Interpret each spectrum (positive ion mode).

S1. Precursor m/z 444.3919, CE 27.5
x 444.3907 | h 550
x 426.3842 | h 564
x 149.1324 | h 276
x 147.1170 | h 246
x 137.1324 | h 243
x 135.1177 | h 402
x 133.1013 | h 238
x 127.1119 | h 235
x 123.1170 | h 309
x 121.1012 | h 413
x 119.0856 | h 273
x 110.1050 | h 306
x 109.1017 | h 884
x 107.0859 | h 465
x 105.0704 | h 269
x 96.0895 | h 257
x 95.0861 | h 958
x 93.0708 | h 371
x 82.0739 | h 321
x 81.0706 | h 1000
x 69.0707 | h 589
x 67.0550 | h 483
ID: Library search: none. No confident formula. Low-mass fragments fit 135.1177 C10H15+, 123.1170 C9H15+, 121.1012 C9H13+, 109.1017 C8H13+, 107.0859 C8H11+, 95.0861 C7H11+, 81.0706 C6H9+, 67.0550 C5H7+.

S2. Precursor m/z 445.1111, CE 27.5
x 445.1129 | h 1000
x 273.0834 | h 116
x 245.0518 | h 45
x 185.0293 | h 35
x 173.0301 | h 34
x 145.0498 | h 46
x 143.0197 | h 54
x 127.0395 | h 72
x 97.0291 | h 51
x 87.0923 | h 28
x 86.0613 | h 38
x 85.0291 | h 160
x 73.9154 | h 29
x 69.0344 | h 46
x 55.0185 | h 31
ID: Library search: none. No confident formula. Low-mass fragments fit 145.0498 C6H9O4+, 127.0395 C6H7O3+, 97.0291 C5H5O2+, 87.0923 C4H11N2+, 85.0291 C4H5O2+, 55.0185 C3H3O+.

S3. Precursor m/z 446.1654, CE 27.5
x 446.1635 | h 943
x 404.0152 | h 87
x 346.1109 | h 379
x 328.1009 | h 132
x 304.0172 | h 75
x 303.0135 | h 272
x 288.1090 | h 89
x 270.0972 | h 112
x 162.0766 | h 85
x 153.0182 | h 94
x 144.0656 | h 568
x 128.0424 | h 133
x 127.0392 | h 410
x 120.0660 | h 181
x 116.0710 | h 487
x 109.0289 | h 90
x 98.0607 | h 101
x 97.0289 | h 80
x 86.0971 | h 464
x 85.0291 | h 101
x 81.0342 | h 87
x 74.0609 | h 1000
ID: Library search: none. No confident formula. Low-mass fragments fit 144.0656 C6H10NO3+, 127.0392 C6H7O3+, 120.0660 C4H10NO3+, 116.0710 C5H10NO2+, 109.0289 C6H5O2+, 98.0607 C5H8NO+, 86.0971 C5H12N+, 85.0291 C4H5O2+. Commonly read as 86.0971 (leucine or isoleucine immonium), though other structures fit.

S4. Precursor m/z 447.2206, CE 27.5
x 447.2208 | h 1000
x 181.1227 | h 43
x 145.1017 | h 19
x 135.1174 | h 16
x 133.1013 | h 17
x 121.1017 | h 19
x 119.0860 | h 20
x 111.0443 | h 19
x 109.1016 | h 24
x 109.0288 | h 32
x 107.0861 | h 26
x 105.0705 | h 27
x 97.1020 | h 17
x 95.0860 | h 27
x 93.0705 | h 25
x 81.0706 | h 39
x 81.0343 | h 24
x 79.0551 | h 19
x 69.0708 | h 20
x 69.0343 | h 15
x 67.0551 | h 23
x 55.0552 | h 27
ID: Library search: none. No confident formula. Low-mass fragments fit 119.0860 C9H11+, 109.1016 C8H13+, 109.0288 C6H5O2+, 107.0861 C8H11+, 105.0705 C8H9+, 95.0860 C7H11+, 93.0705 C7H9+, 81.0706 C6H9+.

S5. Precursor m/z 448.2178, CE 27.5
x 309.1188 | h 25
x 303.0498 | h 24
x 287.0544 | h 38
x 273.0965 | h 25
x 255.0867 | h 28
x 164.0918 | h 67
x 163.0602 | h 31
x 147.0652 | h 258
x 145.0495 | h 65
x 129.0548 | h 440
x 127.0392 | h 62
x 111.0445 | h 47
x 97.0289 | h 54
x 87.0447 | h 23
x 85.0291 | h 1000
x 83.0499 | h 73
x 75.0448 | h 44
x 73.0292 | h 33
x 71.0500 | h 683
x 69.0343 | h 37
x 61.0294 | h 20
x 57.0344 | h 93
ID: Assigned ions: 147.0652 C6H11O4+, 129.0548 C6H9O3+, 85.0291 C4H5O2+, 71.0500 C4H7O+. [M+NH4]+ of C20H30O10; a weak lead is CC1OC(OC2C(O)C(CO)OC(OCCc3ccccc3)C2O)C(O)C(O)C1O or something close to it. Class: Organooxygen compounds. (p = 0.52).
Chance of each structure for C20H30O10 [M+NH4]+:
- 2-Phenylethyl D-rutinoside, CC1OC(OCC2OC(OCCc3ccccc3)C(O)C(O)C2O)C(O)C(O)C1O, p=30%
- CC1OC(OC2C(O)C(CO)OC(OCCc3ccccc3)C2O)C(O)C(O)C1O, p=5%
- CC1OC(OC2C(OCCc3ccccc3)OC(CO)C(O)C2O)C(O)C(O)C1O, p=4%
- something else, p=61%

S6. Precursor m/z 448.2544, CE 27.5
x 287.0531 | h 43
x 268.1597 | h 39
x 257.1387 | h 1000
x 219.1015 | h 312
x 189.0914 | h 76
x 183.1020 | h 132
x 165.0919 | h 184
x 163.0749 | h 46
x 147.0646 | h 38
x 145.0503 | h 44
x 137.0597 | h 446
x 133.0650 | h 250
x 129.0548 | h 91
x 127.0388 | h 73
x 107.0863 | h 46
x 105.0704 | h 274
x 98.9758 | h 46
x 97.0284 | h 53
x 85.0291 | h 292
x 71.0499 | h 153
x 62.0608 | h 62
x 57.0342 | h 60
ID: Main product ions: 257.1387 C13H21O5+, 137.0597 C8H9O2+. Likely formula C21H34O9 ([M+NH4]+, ion C21H38NO9+). (p = 0.75).

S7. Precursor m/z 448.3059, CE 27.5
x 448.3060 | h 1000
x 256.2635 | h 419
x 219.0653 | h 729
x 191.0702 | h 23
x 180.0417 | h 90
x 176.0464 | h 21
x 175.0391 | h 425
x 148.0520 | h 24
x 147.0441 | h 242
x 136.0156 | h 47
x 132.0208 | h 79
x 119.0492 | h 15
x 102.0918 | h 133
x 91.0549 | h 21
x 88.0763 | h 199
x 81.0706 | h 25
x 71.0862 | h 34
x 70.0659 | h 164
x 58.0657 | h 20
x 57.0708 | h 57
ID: Main product ions: 219.0653 C12H11O4+, 175.0391 C10H7O3+. Tentative composition C26H42NO5+. (p = 0.51).

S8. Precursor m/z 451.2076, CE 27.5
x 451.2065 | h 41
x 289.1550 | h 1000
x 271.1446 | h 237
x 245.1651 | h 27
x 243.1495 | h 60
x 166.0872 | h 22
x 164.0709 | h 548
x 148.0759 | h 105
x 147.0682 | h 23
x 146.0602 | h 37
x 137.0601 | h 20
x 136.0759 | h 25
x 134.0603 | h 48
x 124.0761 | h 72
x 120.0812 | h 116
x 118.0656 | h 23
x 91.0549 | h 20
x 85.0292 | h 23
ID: Tentative composition C22H31N2O8+. (p = 0.81).

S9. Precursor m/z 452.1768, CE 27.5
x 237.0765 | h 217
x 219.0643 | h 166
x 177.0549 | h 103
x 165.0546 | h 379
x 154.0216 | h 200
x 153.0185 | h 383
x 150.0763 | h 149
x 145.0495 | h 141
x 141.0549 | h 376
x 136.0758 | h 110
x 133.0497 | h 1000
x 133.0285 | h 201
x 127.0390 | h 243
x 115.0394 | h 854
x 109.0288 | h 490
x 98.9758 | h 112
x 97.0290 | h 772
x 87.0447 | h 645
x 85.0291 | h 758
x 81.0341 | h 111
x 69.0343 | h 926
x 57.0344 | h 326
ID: [M+NH4]+ of C18H26O12; a weak lead is COc1cc(OC2OC(COC3OCC(O)(CO)C3O)C(O)C(O)C2O)ccc1O or something close to it. (p = 0.52).
Chance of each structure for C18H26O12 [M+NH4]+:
- COc1cc(OC2OC(COC3OCC(O)(CO)C3O)C(O)C(O)C2O)ccc1O, p=32%
- COc1cc(OC2OC(CO)C(O)C(O)C2OC2OCC(O)(CO)C2O)ccc1O, p=5%
- something else, p=63%

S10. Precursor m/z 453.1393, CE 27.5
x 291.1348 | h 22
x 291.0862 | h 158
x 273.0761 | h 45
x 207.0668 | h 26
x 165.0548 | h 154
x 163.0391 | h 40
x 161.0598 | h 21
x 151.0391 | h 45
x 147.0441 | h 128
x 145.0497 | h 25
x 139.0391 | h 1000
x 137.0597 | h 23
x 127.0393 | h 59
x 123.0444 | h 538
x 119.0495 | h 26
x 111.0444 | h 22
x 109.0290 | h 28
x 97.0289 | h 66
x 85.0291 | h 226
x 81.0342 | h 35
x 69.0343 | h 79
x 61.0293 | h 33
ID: Fragment formulas: 291.0862 C15H15O6+, 139.0391 C7H7O3+, 123.0444 C7H7O2+, 85.0291 C4H5O2+. [M+H]+ of C21H24O11; a weak lead is Catechin 7-O-glucopyranoside, OCC1OC(Oc2cc(O)c3c(c2)OC(c2ccc(O)c(O)c2)C(O)C3)C(O)C(O)C1O or something close to it. Class: Flavonoids. (p = 0.52).
Chance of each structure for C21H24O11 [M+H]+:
- Catechin 7-O-glucopyranoside, OCC1OC(Oc2cc(O)c3c(c2)OC(c2ccc(O)c(O)c2)C(O)C3)C(O)C(O)C1O, p=9%
- Catechin-5-O-glucoside, OCC1OC(Oc2cc(O)cc3c2CC(O)C(c2ccc(O)c(O)c2)O3)C(O)C(O)C1O, p=5%
- something else, p=86%

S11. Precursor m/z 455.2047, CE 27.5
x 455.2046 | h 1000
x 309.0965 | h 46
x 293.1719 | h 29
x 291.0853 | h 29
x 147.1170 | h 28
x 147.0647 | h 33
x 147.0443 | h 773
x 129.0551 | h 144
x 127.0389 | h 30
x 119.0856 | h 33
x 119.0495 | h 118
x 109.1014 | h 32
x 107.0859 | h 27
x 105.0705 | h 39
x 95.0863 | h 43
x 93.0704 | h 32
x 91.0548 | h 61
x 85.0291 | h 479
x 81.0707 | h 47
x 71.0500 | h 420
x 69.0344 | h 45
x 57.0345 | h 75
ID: Tentative composition C24H32NaO7+. The call may need more than this one scan. (p = 0.58).

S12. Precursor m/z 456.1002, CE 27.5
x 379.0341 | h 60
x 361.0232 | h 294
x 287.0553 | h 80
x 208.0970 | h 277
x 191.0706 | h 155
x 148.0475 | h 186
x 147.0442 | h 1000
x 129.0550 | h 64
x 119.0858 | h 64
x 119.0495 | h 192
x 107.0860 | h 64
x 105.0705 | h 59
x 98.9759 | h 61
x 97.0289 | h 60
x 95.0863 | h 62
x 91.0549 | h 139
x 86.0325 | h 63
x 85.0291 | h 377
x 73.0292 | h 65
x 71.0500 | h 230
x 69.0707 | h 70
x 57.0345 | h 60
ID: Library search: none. No confident formula. Low-mass fragments fit 129.0550 C6H9O3+, 119.0858 C9H11+, 107.0860 C8H11+, 105.0705 C8H9+, 97.0289 C5H5O2+, 95.0863 C7H11+, 91.0549 C7H7+, 85.0291 C4H5O2+.

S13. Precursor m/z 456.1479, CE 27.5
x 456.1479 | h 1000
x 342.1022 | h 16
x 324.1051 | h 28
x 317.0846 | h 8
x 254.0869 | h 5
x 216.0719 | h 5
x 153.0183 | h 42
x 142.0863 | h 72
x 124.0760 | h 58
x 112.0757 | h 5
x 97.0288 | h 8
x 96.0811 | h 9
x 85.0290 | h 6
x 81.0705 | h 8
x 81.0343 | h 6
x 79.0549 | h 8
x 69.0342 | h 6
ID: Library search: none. Candidate ion formulas, none certain: C18H27NNaO11+ (100% of fragment height); C24H26NO6S+ (93% of fragment height). Top candidate: [M+Na]+ of C18H27NO11. Neutral losses: C5H8O4 to 324.1051. Low-mass fragments fit 142.0863 C7H12NO2+, 124.0760 C7H10NO+, 97.0288 C5H5O2+, 96.0811 C6H10N+, 81.0705 C6H9+, 81.0343 C5H5O+, 79.0549 C6H7+, 69.0342 C4H5O+.

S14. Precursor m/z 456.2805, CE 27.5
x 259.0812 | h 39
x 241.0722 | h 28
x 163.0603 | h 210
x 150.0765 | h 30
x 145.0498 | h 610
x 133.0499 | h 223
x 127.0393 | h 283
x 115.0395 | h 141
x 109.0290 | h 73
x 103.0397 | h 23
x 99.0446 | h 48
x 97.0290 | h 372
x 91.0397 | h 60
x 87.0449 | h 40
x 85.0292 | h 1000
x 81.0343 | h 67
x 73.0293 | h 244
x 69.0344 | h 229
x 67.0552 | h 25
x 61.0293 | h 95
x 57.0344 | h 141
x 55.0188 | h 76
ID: [M+NH4]+ of C20H38O10; a weak lead is CCCCCCCCOC1OC(COC2OC(C)C(O)C(O)C2O)C(O)C(O)C1O or something close to it. Class: Fatty Acyls. (p = 0.52).

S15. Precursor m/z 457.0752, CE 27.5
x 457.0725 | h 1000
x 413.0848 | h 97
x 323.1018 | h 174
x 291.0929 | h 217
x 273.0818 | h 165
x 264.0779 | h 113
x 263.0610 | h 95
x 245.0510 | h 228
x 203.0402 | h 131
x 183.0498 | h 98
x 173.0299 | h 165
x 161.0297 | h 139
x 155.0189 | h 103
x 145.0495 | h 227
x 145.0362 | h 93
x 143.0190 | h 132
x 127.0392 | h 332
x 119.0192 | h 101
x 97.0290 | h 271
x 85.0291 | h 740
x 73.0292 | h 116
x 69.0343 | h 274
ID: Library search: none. No confident formula. Low-mass fragments fit 127.0392 C6H7O3+, 97.0290 C5H5O2+, 85.0291 C4H5O2+, 73.0292 C3H5O2+.

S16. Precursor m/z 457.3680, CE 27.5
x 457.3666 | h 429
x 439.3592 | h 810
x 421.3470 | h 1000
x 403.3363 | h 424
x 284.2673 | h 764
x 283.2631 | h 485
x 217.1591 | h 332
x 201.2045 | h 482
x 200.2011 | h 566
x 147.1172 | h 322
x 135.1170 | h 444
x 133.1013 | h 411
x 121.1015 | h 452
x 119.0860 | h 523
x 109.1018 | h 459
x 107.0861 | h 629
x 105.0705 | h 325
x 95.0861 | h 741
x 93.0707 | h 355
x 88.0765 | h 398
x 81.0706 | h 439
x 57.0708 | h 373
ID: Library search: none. No confident formula. Neutral losses: H2O to 439.3592, 2 H2O to 421.3470, 3 H2O to 403.3363. Low-mass fragments fit 135.1170 C10H15+, 133.1013 C10H13+, 121.1015 C9H13+, 119.0860 C9H11+, 109.1018 C8H13+, 107.0861 C8H11+, 95.0861 C7H11+, 81.0706 C6H9+.

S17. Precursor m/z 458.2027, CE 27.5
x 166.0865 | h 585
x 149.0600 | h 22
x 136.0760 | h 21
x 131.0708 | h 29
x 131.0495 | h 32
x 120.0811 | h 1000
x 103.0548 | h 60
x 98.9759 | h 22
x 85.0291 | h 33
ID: Fragments: 166.0865 C9H12NO2+, 120.0811 C8H10N+, 103.0548 C8H7+. Tentative composition C21H32NO10+. Class: Carboxylic acids and derivatives. (p = 0.87).

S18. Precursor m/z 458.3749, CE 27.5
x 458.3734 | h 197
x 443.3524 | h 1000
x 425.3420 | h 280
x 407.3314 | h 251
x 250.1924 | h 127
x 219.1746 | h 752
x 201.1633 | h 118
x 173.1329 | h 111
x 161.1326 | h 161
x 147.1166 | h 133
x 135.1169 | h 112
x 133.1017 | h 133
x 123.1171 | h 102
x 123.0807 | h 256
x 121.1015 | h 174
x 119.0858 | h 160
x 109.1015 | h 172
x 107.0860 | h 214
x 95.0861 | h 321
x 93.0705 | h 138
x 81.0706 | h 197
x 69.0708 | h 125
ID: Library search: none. Candidate ion formulas, none certain: C28H48N3O2+ (93% of fragment height). Top candidate: [M+H]+ of C28H47N3O2. Assuming C28H48N3O2+: main product ions: 219.1746 C15H23O+, 123.0807 C8H11O+, 95.0861 C7H11+.

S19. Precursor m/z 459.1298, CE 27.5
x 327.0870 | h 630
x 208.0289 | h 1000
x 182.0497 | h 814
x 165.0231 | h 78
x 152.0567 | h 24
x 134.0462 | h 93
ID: [M+H]+ of C16H22N6O8S, probably CSc1nc(NC(=O)NC(C(=O)O)C(C)O)c2ncn(C3OC(CO)C(O)C3O)c2n1. Class: Purine nucleosides. (p = 0.74).
Chance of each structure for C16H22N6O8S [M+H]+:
- CSc1nc(NC(=O)NC(C(=O)O)C(C)O)c2ncn(C3OC(CO)C(O)C3O)c2n1, p=74%
- something else, p=26%

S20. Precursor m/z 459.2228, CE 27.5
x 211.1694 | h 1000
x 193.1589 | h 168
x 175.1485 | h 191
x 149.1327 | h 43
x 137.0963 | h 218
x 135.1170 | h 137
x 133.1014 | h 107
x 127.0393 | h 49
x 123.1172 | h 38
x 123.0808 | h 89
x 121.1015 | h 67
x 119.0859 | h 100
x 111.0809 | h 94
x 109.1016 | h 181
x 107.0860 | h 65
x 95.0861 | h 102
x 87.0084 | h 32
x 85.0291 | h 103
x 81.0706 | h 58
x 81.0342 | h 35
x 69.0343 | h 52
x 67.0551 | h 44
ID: [M+H]+ of C22H34O10; a weak lead is CC1=CC(=O)CC(C)(C)C1CCC(C)OC1OC(COC(=O)CC(=O)O)C(O)C(O)C1O or something close to it. Class: Fatty Acyls. (p = 0.67).
Chance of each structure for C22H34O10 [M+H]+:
- CC1=CC(=O)CC(C)(C)C1CCC(C)OC1OC(COC(=O)CC(=O)O)C(O)C(O)C1O, p=67%
- something else, p=33%

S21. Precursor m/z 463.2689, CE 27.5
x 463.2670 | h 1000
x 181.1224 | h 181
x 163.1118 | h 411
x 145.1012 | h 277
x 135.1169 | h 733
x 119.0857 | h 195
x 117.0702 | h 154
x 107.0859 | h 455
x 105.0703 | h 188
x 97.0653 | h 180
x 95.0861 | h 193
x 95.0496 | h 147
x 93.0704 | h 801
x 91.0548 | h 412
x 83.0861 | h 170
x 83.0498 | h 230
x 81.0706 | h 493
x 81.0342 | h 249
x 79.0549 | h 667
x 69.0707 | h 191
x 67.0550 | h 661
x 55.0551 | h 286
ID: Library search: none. Candidate ion formulas, none certain: C26H39O7+ (84% of fragment height). Top candidate: [M+H]+ of C26H38O7. Low-mass fragments fit 163.1118 C11H15O+, 145.1012 C11H13+, 135.1169 C10H15+, 107.0859 C8H11+, 93.0704 C7H9+, 91.0548 C7H7+, 81.0706 C6H9+, 79.0549 C6H7+. Commonly read as 91.0548 (benzyl or tropylium), though other structures fit.

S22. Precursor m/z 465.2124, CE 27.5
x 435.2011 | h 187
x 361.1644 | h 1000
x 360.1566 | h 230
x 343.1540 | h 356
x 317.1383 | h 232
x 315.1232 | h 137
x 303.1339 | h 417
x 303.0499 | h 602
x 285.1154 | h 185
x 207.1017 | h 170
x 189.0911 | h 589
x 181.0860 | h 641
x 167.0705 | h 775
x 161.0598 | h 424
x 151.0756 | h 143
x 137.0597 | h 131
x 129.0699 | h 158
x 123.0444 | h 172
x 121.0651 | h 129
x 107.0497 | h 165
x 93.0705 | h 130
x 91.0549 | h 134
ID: Fragments: 361.1644 C20H25O6+, 167.0705 C9H11O3+. Likely formula C24H32O9 ([M+H]+, ion C24H33O9+). (p = 0.75).

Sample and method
Study organism: Camellia sinensis
Acquired on: Q Exactive
Study: Reference metabolome of Camellia sinensis, several tissues, redundant spectra removed
